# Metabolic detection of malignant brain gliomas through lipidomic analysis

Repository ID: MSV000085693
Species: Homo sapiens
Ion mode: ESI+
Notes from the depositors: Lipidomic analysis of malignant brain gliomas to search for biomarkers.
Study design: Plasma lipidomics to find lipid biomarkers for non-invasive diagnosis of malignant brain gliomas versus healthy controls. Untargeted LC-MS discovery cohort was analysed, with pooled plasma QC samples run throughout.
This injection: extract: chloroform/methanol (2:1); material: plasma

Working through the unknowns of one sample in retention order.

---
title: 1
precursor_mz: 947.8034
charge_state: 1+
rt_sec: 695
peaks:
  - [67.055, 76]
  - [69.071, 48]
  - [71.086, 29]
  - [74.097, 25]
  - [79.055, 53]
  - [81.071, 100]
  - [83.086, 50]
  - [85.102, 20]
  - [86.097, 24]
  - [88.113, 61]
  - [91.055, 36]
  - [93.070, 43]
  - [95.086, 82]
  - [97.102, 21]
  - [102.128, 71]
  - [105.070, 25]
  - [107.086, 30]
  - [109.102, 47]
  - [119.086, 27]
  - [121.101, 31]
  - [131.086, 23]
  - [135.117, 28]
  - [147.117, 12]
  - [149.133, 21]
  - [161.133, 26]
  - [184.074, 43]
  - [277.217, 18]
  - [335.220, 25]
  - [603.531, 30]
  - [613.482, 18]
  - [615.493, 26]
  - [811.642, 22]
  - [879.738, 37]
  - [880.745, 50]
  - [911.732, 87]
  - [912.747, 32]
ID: By mass alone: 161.133 C12H17+, 149.133 C11H17+, 147.117 C11H15+, 135.117 C10H15+, 131.086 C10H11+, 121.101 C9H13+, 119.086 C9H11+, 109.102 C8H13+, 107.086 C8H11+, 105.070 C8H9+, 102.128 C6H16N+, 97.102 C7H13+, 95.086 C7H11+, 93.070 C7H9+, 91.055 C7H7+, 88.113 C5H14N+, 86.097 C5H12N+, 85.102 C6H13+, 83.086 C6H11+, 81.071 C6H9+, 79.055 C6H7+, 74.097 C4H12N+, 71.086 C5H11+, 69.071 C5H9+, 67.055 C5H7+. Commonly read as 91.055 (benzyl or tropylium), though other structures fit. Formula: undetermined. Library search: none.

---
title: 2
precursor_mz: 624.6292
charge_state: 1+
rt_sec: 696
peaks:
  - [57.071, 8, "C4H9+"]
  - [59.061, 8]
  - [60.045, 16, "C2H6NO+"]
  - [67.055, 18, "C5H7+"]
  - [69.071, 20, "C5H9+"]
  - [71.086, 14, "C5H11+"]
  - [81.071, 40, "C6H9+"]
  - [83.086, 19, "C6H11+"]
  - [88.113, 8, "C5H14N+"]
  - [93.070, 13, "C7H9+"]
  - [95.086, 45, "C7H11+"]
  - [97.102, 17, "C7H13+"]
  - [105.070, 10, "C8H9+"]
  - [107.086, 14, "C8H11+"]
  - [109.102, 40, "C8H13+"]
  - [111.117, 9, "C8H15+"]
  - [119.086, 10, "C9H11+"]
  - [121.101, 16, "C9H13+"]
  - [123.117, 12, "C9H15+"]
  - [133.101, 10, "C10H13+"]
  - [135.117, 27, "C10H15+"]
  - [147.117, 45, "C11H15+"]
  - [149.133, 16, "C11H17+"]
  - [161.132, 31, "C12H17+"]
  - [162.136, 8]
  - [175.148, 15, "C13H19+"]
  - [215.179, 8, "C16H23+"]
  - [266.284, 19, "C18H36N+"]
  - [284.295, 31, "C18H38NO+"]
  - [340.358, 22, "C22H46NO+"]
  - [369.352, 100]
  - [370.355, 77]
  - [371.358, 9]
  - [606.618, 65, "C40H80NO2+ (H2O lost)"]
  - [607.622, 20]
  - [624.629, 33, "C40H82NO3+ precursor"]
ID: The ion is C40H82NO3+. Class: Sphingolipids. This scan alone may not settle the call.

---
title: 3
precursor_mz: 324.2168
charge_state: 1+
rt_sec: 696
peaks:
  - [57.071, 2]
  - [149.024, 100, "C8H5O3+"]
  - [150.027, 5]
  - [205.086, 16]
  - [279.161, 3]
ID: [M+NH4]+ of C18H26O4; a weak lead is 2-O-(3-methylbutyl) 1-O-pentyl benzene-1,2-dicarboxylate, CCCCCOC(=O)c1ccccc1C(=O)OCCC(C)C or something close to it.

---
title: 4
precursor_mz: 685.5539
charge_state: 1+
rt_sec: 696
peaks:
  - [59.061, 8]
  - [67.055, 4, "C5H7+"]
  - [69.071, 5, "C5H9+"]
  - [71.086, 3, "C5H11+"]
  - [73.048, 5]
  - [81.071, 12, "C6H9+"]
  - [83.086, 3, "C6H11+"]
  - [91.058, 2]
  - [93.071, 5, "C7H9+"]
  - [95.086, 11, "C7H11+"]
  - [97.102, 3, "C7H13+"]
  - [105.070, 5, "C8H9+"]
  - [107.086, 5, "C8H11+"]
  - [109.102, 8, "C8H13+"]
  - [119.086, 4, "C9H11+"]
  - [121.102, 3, "C9H13+"]
  - [123.118, 4, "C9H15+"]
  - [133.102, 4, "C10H13+"]
  - [135.117, 7, "C10H15+"]
  - [147.117, 11, "C11H15+"]
  - [149.133, 4, "C11H17+"]
  - [161.133, 10, "C12H17+"]
  - [175.148, 5, "C13H19+"]
  - [201.165, 3, "C15H21+"]
  - [225.043, 3]
  - [239.096, 3]
  - [299.199, 10, "C18H28NaO2+"]
  - [317.210, 56, "C18H30NaO3+"]
  - [318.214, 6]
  - [359.029, 3]
  - [369.352, 23]
  - [370.354, 5]
  - [429.090, 2]
  - [430.088, 3]
  - [431.088, 3]
  - [685.553, 100, "C45H74NaO3+ precursor"]
ID: Best ion formula, uncertain: C45H74NaO3+.

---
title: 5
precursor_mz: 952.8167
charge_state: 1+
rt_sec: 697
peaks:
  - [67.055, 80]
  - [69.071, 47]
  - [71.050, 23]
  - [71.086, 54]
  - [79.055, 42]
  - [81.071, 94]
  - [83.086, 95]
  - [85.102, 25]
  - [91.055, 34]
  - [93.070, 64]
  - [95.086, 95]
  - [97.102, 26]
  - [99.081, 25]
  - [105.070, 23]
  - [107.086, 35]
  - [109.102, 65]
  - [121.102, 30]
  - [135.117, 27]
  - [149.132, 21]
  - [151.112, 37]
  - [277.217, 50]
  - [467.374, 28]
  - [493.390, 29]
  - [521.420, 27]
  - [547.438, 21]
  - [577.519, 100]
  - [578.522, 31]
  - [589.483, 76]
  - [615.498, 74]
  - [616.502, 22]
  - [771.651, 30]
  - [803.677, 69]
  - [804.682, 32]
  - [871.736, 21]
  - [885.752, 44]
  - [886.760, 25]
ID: By mass alone: 149.132 C11H17+, 135.117 C10H15+, 121.102 C9H13+, 109.102 C8H13+, 107.086 C8H11+, 105.070 C8H9+, 99.081 C6H11O+, 97.102 C7H13+, 95.086 C7H11+, 93.070 C7H9+, 91.055 C7H7+, 85.102 C6H13+, 83.086 C6H11+, 81.071 C6H9+, 79.055 C6H7+, 71.086 C5H11+, 71.050 C4H7O+, 69.071 C5H9+, 67.055 C5H7+. Commonly read as 91.055 (benzyl or tropylium), though other structures fit. Formula: undetermined. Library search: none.

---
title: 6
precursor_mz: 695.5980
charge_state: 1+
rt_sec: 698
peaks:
  - [59.061, 62]
  - [67.055, 7, "C5H7+"]
  - [69.071, 8, "C5H9+"]
  - [71.086, 7, "C5H11+"]
  - [79.055, 4]
  - [81.071, 24, "C6H9+"]
  - [83.086, 14, "C6H11+"]
  - [91.055, 4, "C7H7+"]
  - [93.071, 8, "C7H9+"]
  - [95.086, 24, "C7H11+"]
  - [97.102, 8, "C7H13+"]
  - [105.070, 8, "C8H9+"]
  - [107.086, 9, "C8H11+"]
  - [109.102, 23, "C8H13+"]
  - [111.117, 4]
  - [119.086, 8, "C9H11+"]
  - [121.102, 11, "C9H13+"]
  - [123.117, 9, "C9H15+"]
  - [133.101, 10, "C10H13+"]
  - [135.117, 18, "C10H15+"]
  - [137.133, 4]
  - [147.117, 31, "C11H15+"]
  - [149.133, 10, "C11H17+"]
  - [159.117, 4, "C12H15+"]
  - [161.133, 23, "C12H17+"]
  - [175.148, 11, "C13H19+"]
  - [189.164, 5, "C14H21+"]
  - [201.164, 4]
  - [215.180, 6, "C16H23+"]
  - [243.211, 6, "C18H27+"]
  - [257.227, 4]
  - [277.217, 6, "C18H29O2+"]
  - [295.227, 6, "C18H31O3+"]
  - [327.255, 6, "C19H35O4+"]
  - [369.352, 100, "C27H45+"]
  - [370.355, 14]
ID: Best ion formula, uncertain: C46H79O4+. Class: Steroids and steroid derivatives.

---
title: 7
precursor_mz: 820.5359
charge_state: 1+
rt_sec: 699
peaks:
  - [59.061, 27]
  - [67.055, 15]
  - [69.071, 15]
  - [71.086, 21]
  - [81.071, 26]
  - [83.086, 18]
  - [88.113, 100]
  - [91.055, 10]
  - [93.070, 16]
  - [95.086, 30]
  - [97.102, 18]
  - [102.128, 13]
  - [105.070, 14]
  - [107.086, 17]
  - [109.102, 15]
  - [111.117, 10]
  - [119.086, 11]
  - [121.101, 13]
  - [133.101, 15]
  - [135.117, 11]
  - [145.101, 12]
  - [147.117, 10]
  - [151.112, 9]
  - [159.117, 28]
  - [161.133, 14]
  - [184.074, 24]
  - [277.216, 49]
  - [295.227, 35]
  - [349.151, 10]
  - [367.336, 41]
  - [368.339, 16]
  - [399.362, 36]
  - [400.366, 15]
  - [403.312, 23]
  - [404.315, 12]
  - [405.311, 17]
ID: By mass alone: 161.133 C12H17+, 159.117 C12H15+, 147.117 C11H15+, 145.101 C11H13+, 135.117 C10H15+, 133.101 C10H13+, 121.101 C9H13+, 119.086 C9H11+, 111.117 C8H15+, 109.102 C8H13+, 107.086 C8H11+, 105.070 C8H9+, 102.128 C6H16N+, 97.102 C7H13+, 95.086 C7H11+, 93.070 C7H9+, 91.055 C7H7+, 88.113 C5H14N+, 83.086 C6H11+, 81.071 C6H9+, 71.086 C5H11+, 69.071 C5H9+, 67.055 C5H7+, 59.061 C2H7N2+. Formula: undetermined. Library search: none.

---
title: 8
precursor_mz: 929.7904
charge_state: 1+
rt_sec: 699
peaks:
  - [67.055, 35, "C5H7+"]
  - [69.071, 21, "C5H9+"]
  - [71.086, 15, "C5H11+"]
  - [79.055, 17, "C6H7+"]
  - [81.071, 44, "C6H9+"]
  - [83.086, 15, "C6H11+"]
  - [85.102, 5, "C6H13+"]
  - [88.113, 100, "C5H14N+"]
  - [91.055, 6, "C7H7+"]
  - [93.070, 18, "C7H9+"]
  - [95.086, 31, "C7H11+"]
  - [97.102, 6, "C7H13+"]
  - [99.081, 4, "C6H11O+"]
  - [105.071, 6, "C8H9+"]
  - [107.086, 14, "C8H11+"]
  - [109.102, 20, "C8H13+"]
  - [119.086, 5, "C9H11+"]
  - [121.102, 7, "C9H13+"]
  - [123.117, 5, "C9H15+"]
  - [131.086, 5, "C10H11+"]
  - [135.117, 5, "C10H15+"]
  - [145.102, 5, "C11H13+"]
  - [147.117, 5, "C11H15+"]
  - [161.132, 5, "C12H17+"]
  - [184.074, 7]
  - [210.185, 4, "C13H24NO+"]
  - [293.211, 43, "C18H29O3+"]
  - [395.681, 4]
  - [399.364, 5, "C28H47O+"]
  - [601.521, 5]
  - [603.534, 20]
  - [613.485, 6]
  - [631.494, 40, "C39H67O6+"]
  - [698.990, 4]
  - [849.692, 17]
  - [879.738, 5]
ID: Best ion formula, uncertain: C57H105N2O7+. Another ion of the same compound would help confirm this.

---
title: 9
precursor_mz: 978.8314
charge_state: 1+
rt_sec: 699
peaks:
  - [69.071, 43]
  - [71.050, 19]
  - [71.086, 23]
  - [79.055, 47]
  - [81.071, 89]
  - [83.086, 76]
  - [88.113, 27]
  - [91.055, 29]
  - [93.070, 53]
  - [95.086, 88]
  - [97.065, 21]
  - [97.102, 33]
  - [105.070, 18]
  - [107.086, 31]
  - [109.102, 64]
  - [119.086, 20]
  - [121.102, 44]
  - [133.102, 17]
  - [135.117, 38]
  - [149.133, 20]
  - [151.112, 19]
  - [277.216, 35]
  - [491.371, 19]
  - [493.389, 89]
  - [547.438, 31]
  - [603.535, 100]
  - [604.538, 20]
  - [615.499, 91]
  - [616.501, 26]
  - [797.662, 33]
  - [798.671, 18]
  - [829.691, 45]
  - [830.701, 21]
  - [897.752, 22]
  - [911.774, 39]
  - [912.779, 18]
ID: By mass alone: 149.133 C11H17+, 135.117 C10H15+, 133.102 C10H13+, 121.102 C9H13+, 119.086 C9H11+, 109.102 C8H13+, 107.086 C8H11+, 105.070 C8H9+, 97.102 C7H13+, 95.086 C7H11+, 93.070 C7H9+, 91.055 C7H7+, 88.113 C5H14N+, 83.086 C6H11+, 81.071 C6H9+, 79.055 C6H7+, 71.086 C5H11+, 71.050 C4H7O+, 69.071 C5H9+. Commonly read as 91.055 (benzyl or tropylium), though other structures fit. Formula: undetermined. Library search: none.

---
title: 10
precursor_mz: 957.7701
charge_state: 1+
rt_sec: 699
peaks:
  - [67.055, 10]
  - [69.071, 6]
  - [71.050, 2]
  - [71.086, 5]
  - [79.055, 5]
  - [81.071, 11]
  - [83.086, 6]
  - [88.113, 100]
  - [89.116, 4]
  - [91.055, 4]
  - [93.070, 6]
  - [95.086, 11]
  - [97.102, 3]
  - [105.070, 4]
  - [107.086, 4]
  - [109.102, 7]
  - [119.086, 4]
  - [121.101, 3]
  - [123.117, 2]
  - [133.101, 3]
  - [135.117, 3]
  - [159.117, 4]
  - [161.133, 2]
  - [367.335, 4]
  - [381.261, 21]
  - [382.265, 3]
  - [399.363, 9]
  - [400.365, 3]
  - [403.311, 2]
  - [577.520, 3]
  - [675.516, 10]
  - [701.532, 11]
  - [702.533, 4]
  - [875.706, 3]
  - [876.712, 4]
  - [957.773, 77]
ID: Best ion formula, uncertain: C57H106NaO9+.

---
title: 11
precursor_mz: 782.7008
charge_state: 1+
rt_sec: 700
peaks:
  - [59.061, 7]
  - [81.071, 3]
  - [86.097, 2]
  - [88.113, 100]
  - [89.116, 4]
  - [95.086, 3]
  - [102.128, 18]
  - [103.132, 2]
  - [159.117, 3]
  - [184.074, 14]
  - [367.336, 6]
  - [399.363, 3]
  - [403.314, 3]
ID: By mass alone: 102.128 C6H16N+, 88.113 C5H14N+, 59.061 C2H7N2+. Formula: undetermined. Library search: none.

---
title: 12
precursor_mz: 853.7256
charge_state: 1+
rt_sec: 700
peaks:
  - [67.055, 35, "C5H7+"]
  - [69.071, 27, "C5H9+"]
  - [71.086, 24, "C5H11+"]
  - [79.055, 16, "C6H7+"]
  - [81.071, 44, "C6H9+"]
  - [83.086, 24, "C6H11+"]
  - [85.102, 14, "C6H13+"]
  - [88.113, 100]
  - [93.071, 27, "C7H9+"]
  - [95.086, 53, "C7H11+"]
  - [97.102, 14, "C7H13+"]
  - [105.070, 17, "C8H9+"]
  - [107.086, 21, "C8H11+"]
  - [109.102, 26, "C8H13+"]
  - [119.086, 17, "C9H11+"]
  - [121.101, 21, "C9H13+"]
  - [123.117, 12, "C9H15+"]
  - [131.086, 11, "C10H11+"]
  - [133.101, 13, "C10H13+"]
  - [135.117, 15, "C10H15+"]
  - [145.101, 18, "C11H13+"]
  - [147.117, 15, "C11H15+"]
  - [149.132, 11, "C11H17+"]
  - [159.117, 22, "C12H15+"]
  - [161.133, 13, "C12H17+"]
  - [173.133, 10, "C13H17+"]
  - [175.148, 10, "C13H19+"]
  - [201.164, 9, "C15H21+"]
  - [277.216, 23]
  - [349.169, 8]
  - [367.336, 29]
  - [399.207, 10]
  - [403.313, 21]
  - [405.309, 8]
  - [597.488, 21, "C37H66NaO4+"]
  - [853.728, 81, "C53H98NaO6+ precursor"]
ID: Best ion formula, uncertain: C53H98NaO6+. This scan alone may not settle the call.

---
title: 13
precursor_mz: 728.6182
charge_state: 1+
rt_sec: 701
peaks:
  - [57.071, 6, "C4H9+"]
  - [67.055, 9, "C5H7+"]
  - [69.071, 11, "C5H9+"]
  - [71.086, 14, "C5H11+"]
  - [79.055, 6, "C6H7+"]
  - [81.071, 25, "C6H9+"]
  - [83.086, 16, "C6H11+"]
  - [93.070, 10, "C7H9+"]
  - [95.086, 34, "C7H11+"]
  - [97.102, 10, "C7H13+"]
  - [105.071, 11, "C8H9+"]
  - [107.086, 12, "C8H11+"]
  - [109.102, 22, "C8H13+"]
  - [111.118, 7, "C8H15+"]
  - [119.086, 8, "C9H11+"]
  - [121.102, 15, "C9H13+"]
  - [123.117, 10, "C9H15+"]
  - [133.101, 10, "C10H13+"]
  - [135.117, 19, "C10H15+"]
  - [145.101, 7, "C11H13+"]
  - [147.117, 31, "C11H15+"]
  - [149.133, 11, "C11H17+"]
  - [159.117, 13, "C12H15+"]
  - [161.132, 27, "C12H17+"]
  - [173.133, 6, "C13H17+"]
  - [175.149, 9, "C13H19+"]
  - [179.144, 6, "C12H19O+"]
  - [215.180, 6, "C16H23+"]
  - [243.212, 6, "C18H27+"]
  - [277.216, 19, "C18H29O2+"]
  - [295.227, 19, "C18H31O3+"]
  - [367.336, 57, "C27H43+"]
  - [369.352, 100, "C27H45+"]
  - [370.355, 23]
  - [399.363, 37, "C28H47O+"]
  - [403.313, 8]
ID: C46H82NO5+; most likely C46H78O5 as [M+NH4]+. No structure assigned.

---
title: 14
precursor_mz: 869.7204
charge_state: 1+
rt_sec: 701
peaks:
  - [67.055, 37, "C5H7+"]
  - [69.071, 19, "C5H9+"]
  - [71.086, 53, "C5H11+"]
  - [79.055, 26, "C6H7+"]
  - [81.071, 52, "C6H9+"]
  - [83.086, 21, "C6H11+"]
  - [91.055, 21, "C7H7+"]
  - [93.071, 38, "C7H9+"]
  - [95.086, 43, "C7H11+"]
  - [97.102, 14, "C7H13+"]
  - [99.081, 34, "C6H11O+"]
  - [102.128, 14]
  - [105.070, 21, "C8H9+"]
  - [107.086, 22, "C8H11+"]
  - [109.102, 22, "C8H13+"]
  - [119.086, 15, "C9H11+"]
  - [121.102, 18, "C9H13+"]
  - [133.102, 11, "C10H13+"]
  - [135.117, 18, "C10H15+"]
  - [147.117, 13, "C11H15+"]
  - [149.133, 14, "C11H17+"]
  - [151.112, 22, "C10H15O+"]
  - [161.133, 24, "C12H17+"]
  - [163.112, 11, "C11H15O+"]
  - [179.143, 25, "C12H19O+"]
  - [184.074, 15]
  - [277.216, 72]
  - [295.226, 12]
  - [351.253, 18]
  - [575.503, 34]
  - [587.468, 18]
  - [589.483, 86]
  - [590.486, 27]
  - [613.484, 100, "C37H66NaO5+"]
  - [614.486, 29]
  - [615.500, 25]
ID: Best ion formula, uncertain: C53H98NaO7+.

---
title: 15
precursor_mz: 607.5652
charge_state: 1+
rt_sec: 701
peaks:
  - [55.055, 3, "C4H7+"]
  - [57.071, 31, "C4H9+"]
  - [58.074, 1]
  - [67.055, 11, "C5H7+"]
  - [69.071, 8, "C5H9+"]
  - [71.086, 34, "C5H11+"]
  - [81.071, 20, "C6H9+"]
  - [83.086, 12, "C6H11+"]
  - [85.102, 21, "C6H13+"]
  - [95.086, 27, "C7H11+"]
  - [96.090, 2]
  - [97.102, 12, "C7H13+"]
  - [109.102, 12, "C8H13+"]
  - [111.117, 5, "C8H15+"]
  - [123.117, 6, "C9H15+"]
  - [137.133, 2, "C10H17+"]
  - [267.268, 4, "C18H35O+"]
  - [607.566, 100, "C39H75O4+ precursor"]
ID: C39H75O4+; most likely C39H76O5 as [M+H-H2O]+. No structure assigned. Class: Glycerolipids.

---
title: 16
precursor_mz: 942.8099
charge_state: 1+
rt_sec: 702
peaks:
  - [67.055, 44, "C5H7+"]
  - [69.071, 32, "C5H9+"]
  - [71.086, 15, "C5H11+"]
  - [74.097, 100]
  - [79.055, 29, "C6H7+"]
  - [81.071, 64, "C6H9+"]
  - [83.086, 30, "C6H11+"]
  - [85.102, 12, "C6H13+"]
  - [91.055, 18, "C7H7+"]
  - [93.070, 35, "C7H9+"]
  - [95.086, 68, "C7H11+"]
  - [97.102, 23, "C7H13+"]
  - [107.086, 25, "C8H11+"]
  - [109.101, 28, "C8H13+"]
  - [119.086, 13, "C9H11+"]
  - [121.102, 25, "C9H13+"]
  - [133.101, 18, "C10H13+"]
  - [135.117, 23, "C10H15+"]
  - [147.118, 11, "C11H15+"]
  - [149.133, 18, "C11H17+"]
  - [163.149, 14, "C12H19+"]
  - [261.221, 25, "C18H29O+"]
  - [277.217, 15, "C18H29O2+"]
  - [577.520, 62, "C37H69O4+"]
  - [578.523, 18]
  - [597.488, 31, "C39H65O4+"]
  - [599.503, 29, "C39H67O4+"]
  - [601.520, 34, "C39H69O4+"]
  - [602.529, 12, "C39H70O4+•"]
  - [615.498, 22, "C39H67O5+"]
  - [616.503, 15]
  - [625.461, 27]
  - [651.474, 63]
  - [652.480, 16]
  - [879.743, 60, "C57H99O6+ (C2H9NO lost)"]
  - [880.757, 22, "C57H100O6+•"]
ID: Best ion formula, uncertain: C59H108NO7+. This scan alone may not settle the call.
